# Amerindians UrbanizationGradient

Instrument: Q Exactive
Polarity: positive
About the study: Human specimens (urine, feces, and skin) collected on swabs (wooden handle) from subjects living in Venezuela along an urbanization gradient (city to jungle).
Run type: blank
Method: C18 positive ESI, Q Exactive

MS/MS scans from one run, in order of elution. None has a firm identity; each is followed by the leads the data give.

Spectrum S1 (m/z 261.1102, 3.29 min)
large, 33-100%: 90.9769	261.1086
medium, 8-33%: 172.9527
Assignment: Best ion formula, uncertain: C13H18NaO4+. Another ion of the same compound would help confirm this.

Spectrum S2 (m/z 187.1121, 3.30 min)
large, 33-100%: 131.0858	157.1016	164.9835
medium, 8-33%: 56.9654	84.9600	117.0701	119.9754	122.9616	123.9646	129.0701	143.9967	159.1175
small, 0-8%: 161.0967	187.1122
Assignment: Best ion formula, uncertain: C13H15O+. A better scan would help confirm this. Some main peaks are unassigned, so the spectrum may be mixed.

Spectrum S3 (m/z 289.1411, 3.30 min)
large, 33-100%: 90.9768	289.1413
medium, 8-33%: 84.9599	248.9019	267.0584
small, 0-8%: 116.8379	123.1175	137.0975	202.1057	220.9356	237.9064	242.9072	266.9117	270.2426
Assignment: Best ion formula, uncertain: C15H22NaO4+. Another ion of the same compound would help confirm this.

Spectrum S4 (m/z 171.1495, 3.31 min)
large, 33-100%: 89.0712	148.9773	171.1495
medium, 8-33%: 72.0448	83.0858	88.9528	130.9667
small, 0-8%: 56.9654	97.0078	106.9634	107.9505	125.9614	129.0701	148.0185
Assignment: Best ion formula, uncertain: C9H19N2O+. Some main peaks are unassigned, so the spectrum may be mixed.

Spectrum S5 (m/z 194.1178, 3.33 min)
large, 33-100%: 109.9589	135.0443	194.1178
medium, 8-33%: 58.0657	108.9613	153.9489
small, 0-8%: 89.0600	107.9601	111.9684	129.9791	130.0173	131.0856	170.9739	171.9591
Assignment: Ion C11H16NO2+, likely [M+H]+ of C11H15NO2; structure open.

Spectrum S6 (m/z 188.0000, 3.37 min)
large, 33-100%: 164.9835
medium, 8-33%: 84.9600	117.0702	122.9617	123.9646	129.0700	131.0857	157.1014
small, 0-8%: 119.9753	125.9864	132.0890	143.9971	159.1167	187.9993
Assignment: Reads as inorganic or metal-containing ion.

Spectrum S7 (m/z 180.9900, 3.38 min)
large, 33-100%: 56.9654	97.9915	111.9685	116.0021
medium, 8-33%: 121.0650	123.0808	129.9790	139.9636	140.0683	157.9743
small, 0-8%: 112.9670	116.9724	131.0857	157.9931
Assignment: Reads as inorganic or metal-containing ion.

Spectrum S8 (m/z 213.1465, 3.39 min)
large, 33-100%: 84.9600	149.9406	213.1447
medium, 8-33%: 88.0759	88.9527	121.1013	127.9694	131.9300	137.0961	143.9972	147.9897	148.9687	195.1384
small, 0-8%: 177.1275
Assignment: No confident formula. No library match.

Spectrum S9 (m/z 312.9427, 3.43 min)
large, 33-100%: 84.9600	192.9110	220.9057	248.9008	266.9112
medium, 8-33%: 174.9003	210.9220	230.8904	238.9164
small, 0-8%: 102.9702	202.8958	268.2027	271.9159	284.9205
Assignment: Reads as inorganic or metal-containing ion.

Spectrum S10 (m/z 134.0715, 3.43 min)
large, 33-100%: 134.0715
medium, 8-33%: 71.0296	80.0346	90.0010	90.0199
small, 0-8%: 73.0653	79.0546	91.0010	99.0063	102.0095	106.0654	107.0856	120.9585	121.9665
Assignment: Ion C7H8N3+, likely [M+H]+ of C7H7N3; structure open.

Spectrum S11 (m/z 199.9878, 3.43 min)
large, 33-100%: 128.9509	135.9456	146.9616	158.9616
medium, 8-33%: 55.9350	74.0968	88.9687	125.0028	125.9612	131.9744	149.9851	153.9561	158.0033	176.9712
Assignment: Reads as inorganic or metal-containing ion.

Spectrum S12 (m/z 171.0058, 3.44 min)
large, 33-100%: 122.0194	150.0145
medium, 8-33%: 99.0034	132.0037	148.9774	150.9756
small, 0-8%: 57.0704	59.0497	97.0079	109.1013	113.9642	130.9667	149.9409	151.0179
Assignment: Best ion formula, uncertain: C8H4NaO3+. Another ion of the same compound would help confirm this. Some main peaks are unassigned, so the spectrum may be mixed.

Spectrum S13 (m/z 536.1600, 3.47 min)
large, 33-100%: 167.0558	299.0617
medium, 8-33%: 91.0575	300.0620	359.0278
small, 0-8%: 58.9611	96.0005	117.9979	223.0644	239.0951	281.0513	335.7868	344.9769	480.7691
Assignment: Reads as siloxane background ion.

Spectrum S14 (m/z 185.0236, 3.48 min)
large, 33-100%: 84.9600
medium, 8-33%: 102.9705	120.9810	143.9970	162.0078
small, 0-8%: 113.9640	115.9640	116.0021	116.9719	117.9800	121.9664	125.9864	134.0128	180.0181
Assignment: Reads as calcium adduct ion (CaC5H9N2O3+).

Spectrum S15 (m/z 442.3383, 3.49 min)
large, 33-100%: 59.0498 [C3H7O+]	117.0912 [C6H13O2+]
medium, 8-33%: 57.0341 [C3H5O+]	175.1332 [C9H19O3+]	425.3121 [C21H45O8+ (NH3 lost)]
small, 0-8%: 99.0807	115.0757 [C6H11O2+]	232.9287	233.1744 [C12H25O4+]	250.9395	251.1860
Assignment: Likely PPG (7), CC(O)COC(C)COC(C)COC(C)COC(C)COC(C)COC(C)CO (C21H44O8, [M+NH4]+).
Candidates for C21H44O8 [M+NH4]+, with the chance of each: 0.86 PPG (7), CC(O)COC(C)COC(C)COC(C)COC(C)COC(C)COC(C)CO | 0.03 CC(O)COCC(C)OCC(C)OCC(C)OCC(C)OCC(C)OCC(C)O | 0.11 none of these
